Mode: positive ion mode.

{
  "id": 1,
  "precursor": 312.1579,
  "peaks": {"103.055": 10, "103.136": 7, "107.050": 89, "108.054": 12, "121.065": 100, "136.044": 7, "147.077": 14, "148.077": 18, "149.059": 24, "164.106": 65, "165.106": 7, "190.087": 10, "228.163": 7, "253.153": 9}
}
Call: The ion is C19H22NO3+. A better scan would help confirm this. Confidence 0.92. RT = 379 s.
Annotated peaks: m/z 190.087 C11H12NO2+; m/z 149.059 C9H9O2+; m/z 121.065 C8H9O+; m/z 107.050 C7H7O+; m/z 103.055 C8H7+

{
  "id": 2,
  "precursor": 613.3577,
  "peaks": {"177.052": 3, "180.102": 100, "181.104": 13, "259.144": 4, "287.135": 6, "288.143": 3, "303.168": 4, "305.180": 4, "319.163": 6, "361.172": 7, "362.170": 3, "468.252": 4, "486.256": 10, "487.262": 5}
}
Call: Likely formula C33H48N4O7 ([M+H]+, ion C33H49N4O7+). Likely class: Tetrapyrroles and derivatives. Confidence 0.77. RT = 379 s.
Annotated peaks: m/z 361.172 C14H25N4O7+; m/z 287.135 C11H19N4O5+; m/z 259.144 C15H19N2O2+; m/z 180.102 C10H14NO2+

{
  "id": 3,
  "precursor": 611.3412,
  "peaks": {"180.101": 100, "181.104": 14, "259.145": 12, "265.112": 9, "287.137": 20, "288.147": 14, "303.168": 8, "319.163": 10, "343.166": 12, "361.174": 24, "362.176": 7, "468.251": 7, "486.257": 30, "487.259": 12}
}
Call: Likely formula C33H46N4O7 ([M+H]+, ion C33H47N4O7+). Likely class: Tetrapyrroles and derivatives. Confidence 0.90. RT = 380 s.
Annotated peaks: m/z 343.166 C19H23N2O4+; m/z 288.147 C16H20N2O3+•; m/z 287.137 C13H21NO6+•; m/z 259.145 C15H19N2O2+; m/z 180.101 C10H14NO2+

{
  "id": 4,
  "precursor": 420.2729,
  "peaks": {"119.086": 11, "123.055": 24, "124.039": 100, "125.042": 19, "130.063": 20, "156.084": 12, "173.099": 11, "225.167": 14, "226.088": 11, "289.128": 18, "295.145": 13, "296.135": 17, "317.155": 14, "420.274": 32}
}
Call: Ion formula probably C24H38NO5+. RT = 388 s

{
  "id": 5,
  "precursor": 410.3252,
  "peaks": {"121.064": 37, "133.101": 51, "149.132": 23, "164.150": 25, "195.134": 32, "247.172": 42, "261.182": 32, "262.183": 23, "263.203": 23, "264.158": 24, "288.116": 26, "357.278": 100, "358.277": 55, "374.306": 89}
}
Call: The ion is C24H44NO4+. Some main peaks are unassigned, so the spectrum may be mixed. RT = 389 s

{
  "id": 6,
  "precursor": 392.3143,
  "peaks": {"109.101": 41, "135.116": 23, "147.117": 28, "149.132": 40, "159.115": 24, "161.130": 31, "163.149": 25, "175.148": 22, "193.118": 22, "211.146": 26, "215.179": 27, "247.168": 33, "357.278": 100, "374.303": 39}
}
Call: The ion is C24H42NO3+. A better scan would help confirm this. RT = 390 s

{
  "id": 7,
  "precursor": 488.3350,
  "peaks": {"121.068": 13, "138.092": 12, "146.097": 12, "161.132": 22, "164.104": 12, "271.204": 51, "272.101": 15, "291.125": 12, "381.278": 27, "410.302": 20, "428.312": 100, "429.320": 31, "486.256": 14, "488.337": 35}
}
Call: Ion formula probably C29H46NO5+. A better scan would help confirm this. RT = 391 s

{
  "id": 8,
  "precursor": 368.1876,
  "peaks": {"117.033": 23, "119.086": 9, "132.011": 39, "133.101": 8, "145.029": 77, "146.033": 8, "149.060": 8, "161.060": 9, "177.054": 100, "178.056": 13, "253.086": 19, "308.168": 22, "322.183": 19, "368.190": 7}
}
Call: Ion formula probably C19H30NO4S+. A better scan would help confirm this. Confidence 0.75. RT = 393 s.
Annotated peaks: m/z 368.190 precursor; m/z 322.183 C18H28NO2S+ (loss of CH2O2); m/z 308.168 C17H26NO2S+ (loss of C2H4O2); m/z 177.054 C10H9O3+; m/z 161.060 C10H9O2+; m/z 149.060 C9H9O2+; m/z 145.029 C9H5O2+; m/z 133.101 C10H13+; m/z 132.011 C4H6NO2S+; m/z 119.086 C9H11+; m/z 117.033 C8H5O+

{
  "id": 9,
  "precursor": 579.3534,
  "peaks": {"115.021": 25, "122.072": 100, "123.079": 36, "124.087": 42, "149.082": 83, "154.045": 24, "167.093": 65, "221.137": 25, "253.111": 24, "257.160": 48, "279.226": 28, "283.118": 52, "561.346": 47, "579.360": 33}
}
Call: Fragments with one fitting formula: 167.093 C7H11N4O+, 149.082 C7H9N4+, 122.072 C6H8N3+. RT = 395 s

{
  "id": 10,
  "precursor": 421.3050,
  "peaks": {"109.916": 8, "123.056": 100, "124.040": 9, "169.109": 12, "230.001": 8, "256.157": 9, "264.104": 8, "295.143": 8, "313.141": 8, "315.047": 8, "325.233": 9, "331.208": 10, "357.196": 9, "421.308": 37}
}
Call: Fragments with one fitting formula: 123.056 C6H7N2O+. Ranked ion formulas (unconfirmed): C24H41N2O4+ 0.16. RT = 397 s

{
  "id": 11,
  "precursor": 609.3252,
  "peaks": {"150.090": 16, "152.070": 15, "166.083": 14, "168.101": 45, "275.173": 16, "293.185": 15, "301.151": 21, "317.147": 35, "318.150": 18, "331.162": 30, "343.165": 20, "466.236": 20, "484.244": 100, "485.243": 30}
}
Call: Likely formula C33H44N4O7 ([M+H]+, ion C33H45N4O7+). Likely class: Tetrapyrroles and derivatives. A better scan would help confirm this. Confidence 0.84. RT = 399 s.
Annotated peaks: m/z 485.243 C30H33N2O4+; m/z 484.244 C26H34N3O6+; m/z 466.236 C31H32NO3+; m/z 343.165 C19H23N2O4+; m/z 331.162 C15H25NO7+•; m/z 317.147 C14H23NO7+•; m/z 301.151 C12H21N4O5+; m/z 293.185 C16H25N2O3+; m/z 168.101 C9H14NO2+; m/z 152.070 C8H10NO2+; m/z 150.090 C7H10N4+•

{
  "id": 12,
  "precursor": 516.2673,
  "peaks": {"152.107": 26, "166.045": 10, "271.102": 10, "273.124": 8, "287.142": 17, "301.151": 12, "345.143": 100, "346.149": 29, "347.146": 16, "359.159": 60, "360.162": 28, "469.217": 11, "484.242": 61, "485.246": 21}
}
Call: Neutral losses: CH4O to 484.242. Fragments with one fitting formula: 152.107 C9H14NO+. RT = 400 s

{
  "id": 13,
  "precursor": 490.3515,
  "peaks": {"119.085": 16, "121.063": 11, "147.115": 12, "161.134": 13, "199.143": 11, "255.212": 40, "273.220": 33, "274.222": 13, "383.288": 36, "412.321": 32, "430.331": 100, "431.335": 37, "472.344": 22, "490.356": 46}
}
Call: The ion is C29H48NO5+. RT = 405 s

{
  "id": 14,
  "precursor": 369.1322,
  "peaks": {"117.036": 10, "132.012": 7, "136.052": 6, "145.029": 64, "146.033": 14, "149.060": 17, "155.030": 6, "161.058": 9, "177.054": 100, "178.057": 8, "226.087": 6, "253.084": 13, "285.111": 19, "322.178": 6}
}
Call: Likely curcumin, COc1cc(C=CC(=O)CC(=O)C=Cc2ccc(O)c(OC)c2)ccc1O (C21H20O6, [M+H]+). Likely class: Diarylheptanoids. A better scan would help confirm this. Confidence 0.80. RT = 410 s.
Possible structures for C21H20O6 [M+H]+ (probability): 0.80 curcumin, COc1cc(C=CC(=O)CC(=O)C=Cc2ccc(O)c(OC)c2)ccc1O; 0.03 COc1ccc(C=CC(=O)CC(=O)C=Cc2cccc(O)c2OC)cc1O; 0.17 none of these
Annotated peaks: m/z 177.054 C10H9O3+ feruloyl acylium; m/z 149.060 C9H9O2+; m/z 145.029 C9H5O2+

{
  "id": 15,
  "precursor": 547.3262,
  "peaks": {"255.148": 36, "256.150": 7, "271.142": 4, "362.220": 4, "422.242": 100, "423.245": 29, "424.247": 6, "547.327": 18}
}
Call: Likely formula C32H42N4O4 ([M+H]+, ion C32H43N4O4+). Likely class: Tetrapyrroles and derivatives. Confidence 0.79. RT = 412 s.
Annotated peaks: m/z 547.327 precursor; m/z 422.242 C25H32N3O3+

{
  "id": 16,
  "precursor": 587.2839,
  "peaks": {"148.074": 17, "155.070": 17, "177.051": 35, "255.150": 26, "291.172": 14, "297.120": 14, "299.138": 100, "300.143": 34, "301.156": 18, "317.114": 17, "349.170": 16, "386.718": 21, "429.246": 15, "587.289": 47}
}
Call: Ion formula probably C33H39N4O6+. A better scan would help confirm this. Confidence 0.73. RT = 413 s.
Possible structures for C33H38N4O6 [M+H]+ (probability): 0.09 CC=C1C(=Cc2[nH]c(C=c3[nH]c(=CC4=NC(=O)C(CC)=C4C)c(C)c3CCC(=O)O)c(CCC(=O)O)c2C)N=C(O)C1C; 0.07 CCC1=C(C)C(C=c2[nH]c(=Cc3[nH]c(C=C4NC(=O)C(C)=C4CC)c(C)c3CCC(=O)O)c(CCC(=O)O)c2C)=NC1=O; 0.84 none of these
Annotated peaks: m/z 587.289 precursor; m/z 349.170 C25H21N2+; m/z 317.114 C16H17N2O5+; m/z 301.156 C20H19N3+•; m/z 299.138 C17H19N2O3+; m/z 297.120 C14H19NO6+•; m/z 291.172 C19H21N3+•; m/z 255.150 C16H19N2O+; m/z 177.051 C5H9N2O5+; m/z 155.070 C8H11O3+

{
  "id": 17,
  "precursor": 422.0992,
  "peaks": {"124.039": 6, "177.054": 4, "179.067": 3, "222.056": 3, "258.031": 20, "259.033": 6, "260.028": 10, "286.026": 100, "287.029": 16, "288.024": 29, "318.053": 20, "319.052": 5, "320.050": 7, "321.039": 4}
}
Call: Likely O-Des[2-aminoethyl]-O-carboxymethyl dehydroamlodipine, CCOC(=O)c1c(COCC(=O)O)nc(C)c(C(=O)OC)c1-c1ccccc1Cl (C20H20ClNO7, [M+H]+). Likely class: Benzene and substituted derivatives. Confidence 0.85. RT = 414 s.
Possible structures for C20H20ClNO7 [M+H]+ (probability): 0.85 O-Des[2-aminoethyl]-O-carboxymethyl dehydroamlodipine, CCOC(=O)c1c(COCC(=O)O)nc(C)c(C(=O)OC)c1-c1ccccc1Cl; 0.15 none of these
Annotated peaks: m/z 318.053 C16H13ClNO4+; m/z 286.026 C15H9ClNO3+; m/z 258.031 C14H9ClNO2+; m/z 124.039 C6H6NO2+

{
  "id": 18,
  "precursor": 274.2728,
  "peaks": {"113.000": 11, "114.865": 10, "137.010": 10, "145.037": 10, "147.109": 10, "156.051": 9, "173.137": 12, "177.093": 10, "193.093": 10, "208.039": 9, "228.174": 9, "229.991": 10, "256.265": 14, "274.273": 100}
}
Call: Ion formula probably C16H36NO2+. RT = 418 s

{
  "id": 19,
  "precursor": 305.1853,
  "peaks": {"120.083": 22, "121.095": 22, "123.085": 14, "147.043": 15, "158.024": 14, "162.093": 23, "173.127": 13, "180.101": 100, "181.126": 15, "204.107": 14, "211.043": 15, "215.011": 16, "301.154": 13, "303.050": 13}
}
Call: Ion formula probably C17H25N2O3+. Some main peaks are unassigned, so the spectrum may be mixed. RT = 421 s

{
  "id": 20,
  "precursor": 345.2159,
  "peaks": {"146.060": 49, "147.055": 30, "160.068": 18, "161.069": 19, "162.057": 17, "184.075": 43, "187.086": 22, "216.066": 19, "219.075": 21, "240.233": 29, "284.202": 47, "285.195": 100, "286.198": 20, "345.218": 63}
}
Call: Neutral losses: C2H4O2 to 285.195. Fragments with one fitting formula: 146.060 C9H8NO+. Ranked ion formulas (unconfirmed): C20H29N2O3+ 0.37. RT = 436 s

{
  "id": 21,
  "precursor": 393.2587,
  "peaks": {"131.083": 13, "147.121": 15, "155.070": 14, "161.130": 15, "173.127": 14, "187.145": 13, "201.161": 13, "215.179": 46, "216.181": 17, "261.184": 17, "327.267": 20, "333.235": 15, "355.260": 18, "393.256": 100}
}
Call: Fragments with one fitting formula: 155.070 C8H11O3+. RT = 443 s

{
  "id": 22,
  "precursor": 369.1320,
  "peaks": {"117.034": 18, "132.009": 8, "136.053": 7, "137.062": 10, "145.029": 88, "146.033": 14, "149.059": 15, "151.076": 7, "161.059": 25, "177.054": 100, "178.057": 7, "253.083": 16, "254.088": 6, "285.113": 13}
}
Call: Likely formula C21H20O6 ([M+H]+, ion C21H21O6+). A better scan would help confirm this. Confidence 0.73. RT = 443 s.
Possible structures for C21H20O6 [M+H]+ (probability): 0.08 COc1cc(C=CC(=O)CC(=O)C=Cc2cccc(O)c2OC)ccc1O; 0.04 COc1cc(C=CC(=O)CC(=O)C=Cc2ccc(O)c(CO)c2)ccc1O; 0.04 COc1ccc(C=CC(=O)CC(=O)C=Cc2cccc(O)c2OC)cc1O; 0.03 COc1ccc(C=CC(=O)CC(=O)C=Cc2ccc(O)c(OC)c2)cc1O; 0.03 1,7-bis(3-hydroxy-4-methoxyphenyl)hepta-1,6-diene-3,5-dione, COc1ccc(C=CC(=O)CC(=O)C=Cc2ccc(OC)c(O)c2)cc1O; 0.78 none of these
Annotated peaks: m/z 177.054 C10H9O3+; m/z 161.059 C10H9O2+; m/z 149.059 C9H9O2+; m/z 145.029 C9H5O2+; m/z 117.034 C8H5O+

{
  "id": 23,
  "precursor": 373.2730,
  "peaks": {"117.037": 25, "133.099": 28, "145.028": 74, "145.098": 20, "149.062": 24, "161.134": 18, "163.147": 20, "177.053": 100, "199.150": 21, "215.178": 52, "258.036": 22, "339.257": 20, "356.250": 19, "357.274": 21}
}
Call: Ion formula probably C24H37O3+. Some main peaks are unassigned, so the spectrum may be mixed. RT = 446 s

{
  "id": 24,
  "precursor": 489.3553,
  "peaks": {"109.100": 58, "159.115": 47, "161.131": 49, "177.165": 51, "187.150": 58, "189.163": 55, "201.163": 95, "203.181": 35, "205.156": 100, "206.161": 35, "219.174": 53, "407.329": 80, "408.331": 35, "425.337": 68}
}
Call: The ion is C30H49O5+. A better scan would help confirm this. RT = 452 s

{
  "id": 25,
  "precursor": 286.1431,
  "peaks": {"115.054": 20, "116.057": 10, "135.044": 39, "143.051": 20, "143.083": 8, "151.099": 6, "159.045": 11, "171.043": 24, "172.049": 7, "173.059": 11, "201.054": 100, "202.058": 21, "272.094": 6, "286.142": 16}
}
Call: The ion is C17H20NO3+. Likely class: Benzodioxoles. A better scan would help confirm this. Confidence 0.97. RT = 456 s.
Annotated peaks: m/z 286.142 precursor; m/z 201.054 C12H9O3+ (loss of C5H11N); m/z 173.059 C11H9O2+; m/z 171.043 C11H7O2+; m/z 159.045 C10H7O2+; m/z 135.044 C8H7O2+; m/z 115.054 C9H7+

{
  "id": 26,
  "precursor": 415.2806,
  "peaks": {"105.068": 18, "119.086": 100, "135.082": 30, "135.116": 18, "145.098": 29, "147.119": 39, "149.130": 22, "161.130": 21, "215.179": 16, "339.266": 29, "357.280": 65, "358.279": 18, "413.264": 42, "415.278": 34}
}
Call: Tentatively ChenoDeoxyCholic acid, CC(CCC(=O)O)C1CCC2C3C(O)CC4CC(O)CCC4(C)C3CCC12C or a related isomer (C24H40O4, [M+Na]+). RT = 468 s

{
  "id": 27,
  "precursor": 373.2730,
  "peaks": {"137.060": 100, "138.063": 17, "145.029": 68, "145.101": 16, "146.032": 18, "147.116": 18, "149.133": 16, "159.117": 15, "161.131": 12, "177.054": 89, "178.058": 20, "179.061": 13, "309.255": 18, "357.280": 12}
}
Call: The ion is C24H37O3+. A better scan would help confirm this. Confidence 0.98. RT = 472 s.
Annotated peaks: m/z 177.054 C10H9O3+; m/z 161.131 C12H17+; m/z 159.117 C12H15+; m/z 149.133 C11H17+; m/z 147.116 C11H15+; m/z 145.101 C11H13+; m/z 145.029 C9H5O2+; m/z 137.060 C8H9O2+

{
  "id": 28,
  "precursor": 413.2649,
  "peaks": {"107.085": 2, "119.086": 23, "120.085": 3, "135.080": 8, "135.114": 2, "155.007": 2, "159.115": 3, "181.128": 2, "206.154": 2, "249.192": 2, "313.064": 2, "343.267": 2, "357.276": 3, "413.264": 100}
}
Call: Ion formula probably C24H38NaO4+. Confidence 0.84. RT = 474 s.
Annotated peaks: m/z 413.264 precursor; m/z 357.276 C22H38NaO2+ (loss of C2O2); m/z 135.080 C9H11O+; m/z 119.086 C9H11+; m/z 107.085 C8H11+

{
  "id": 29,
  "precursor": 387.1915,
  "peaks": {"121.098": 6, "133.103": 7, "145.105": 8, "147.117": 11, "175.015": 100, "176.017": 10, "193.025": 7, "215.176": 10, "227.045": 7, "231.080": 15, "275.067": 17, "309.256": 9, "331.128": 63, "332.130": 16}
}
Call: Ion formula probably C21H27N2O5+. A better scan would help confirm this. Confidence 0.73. RT = 475 s.
Annotated peaks: m/z 331.128 C17H19N2O5+ (loss of C4H8); m/z 275.067 C13H11N2O5+; m/z 227.045 C12H7N2O3+; m/z 193.025 C8H5N2O4+; m/z 147.117 C11H15+

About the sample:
Species: Homo sapiens
Instrument: maXis
Study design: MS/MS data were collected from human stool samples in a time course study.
Sample: method: maXis instrument, MS/MS; material: stool
Study: Human Stool Study from Human Stool
